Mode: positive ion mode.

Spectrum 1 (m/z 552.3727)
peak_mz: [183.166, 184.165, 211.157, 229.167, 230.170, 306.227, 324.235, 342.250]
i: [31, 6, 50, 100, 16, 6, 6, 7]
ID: Likely formula C28H49N5O6 ([M+H]+, ion C28H50N5O6+). This scan alone may not settle the call. RT = 3.8 min.
Assigned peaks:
211.157 = C10H19N4O+
229.167 = C10H21N4O2+
342.250 = C16H32N5O3+
Possible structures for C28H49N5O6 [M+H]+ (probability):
CCC(C)C(N)C(=O)N1CCCC1C(=O)NC(C(=O)N1CCCC1C(=O)NC(C(=O)O)C(C)CC)C(C)CC (in silico): 0.13
CC(C)CC(N)C(=O)N1CCCC1C(=O)NC(CC(C)C)C(=O)N1CCCC1C(=O)NC(CC(C)C)C(=O)O: 0.04
other: 0.83

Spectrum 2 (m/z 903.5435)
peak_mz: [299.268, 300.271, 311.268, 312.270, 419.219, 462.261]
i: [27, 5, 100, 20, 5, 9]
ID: Likely the lipid LPE 16:1 (C21H42NO7P, [2M+H]+). Another ion of the same compound would help confirm this. RT = 6.3 min.
Assigned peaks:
299.268 = C17H35N2O2+

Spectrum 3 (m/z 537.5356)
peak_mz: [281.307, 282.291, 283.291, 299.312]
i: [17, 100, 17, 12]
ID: [M+H]+ of C34H68N2O2; a weak lead is N-[2-(hexadecanoylamino)ethyl]hexadecanamide, CCCCCCCCCCCCCCCC(=O)NCCNC(=O)CCCCCCCCCCCCCCC or something close to it. Class: Fatty Acyls. RT = 11.6 min.
Possible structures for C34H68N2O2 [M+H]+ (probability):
N-[2-(hexadecanoylamino)ethyl]hexadecanamide, CCCCCCCCCCCCCCCC(=O)NCCNC(=O)CCCCCCCCCCCCCCC: 0.51
other: 0.49

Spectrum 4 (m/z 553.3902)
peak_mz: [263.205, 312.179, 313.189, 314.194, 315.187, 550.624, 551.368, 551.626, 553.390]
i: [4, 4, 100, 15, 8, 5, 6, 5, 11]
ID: Tentative composition C30H58NaO5S+. Much of the strong signal is not assigned to this ion. RT = 11.5 min

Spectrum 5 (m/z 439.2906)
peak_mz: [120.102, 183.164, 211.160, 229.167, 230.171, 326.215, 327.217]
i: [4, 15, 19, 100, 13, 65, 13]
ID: Likely formula C22H38N4O5 ([M+H]+, ion C22H39N4O5+). This scan alone may not settle the call. RT = 2.9 min.
Assigned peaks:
120.102 = C5H14NO2+
229.167 = C10H21N4O2+
326.215 = C21H28NO2+ (loss of CH11N3O3)
Possible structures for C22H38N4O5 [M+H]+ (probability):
CC(C)CC(N)C(=O)N1CCCC1C(=O)N1CCCC1C(=O)NC(CC(C)C)C(=O)O: 0.08
CCC(C)C(N)C(=O)N1CCCC1C(=O)N1CCCC1C(=O)NC(CC(C)C)C(=O)O (in silico): 0.06
CCC(C)C(NC(=O)C1CCCN1C(=O)C1CCCN1C(=O)C(N)CC(C)C)C(=O)O (in silico): 0.03
CCC(C)C(N)C(=O)N1CCCC1C(=O)N1CCCC1C(=O)NC(C(=O)O)C(C)CC (in silico): 0.03
other: 0.80

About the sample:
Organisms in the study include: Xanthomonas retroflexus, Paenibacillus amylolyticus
Mass spectrometer: microTOF LC
Preparation in this study: Agar plugs extracted with methanol, butanol and ethyl acetate, pooled, dried and redissolved in 20% methanol. Kinetex C18 column, water/acetonitrile with formic acid gradient, micrOTOF-Q II, positive ESI, data-dependent MS/MS.
Run details: medium: 50% tryptic soy agar; time: 48 h; extract: pooled methanol, butanol and ethyl acetate
Data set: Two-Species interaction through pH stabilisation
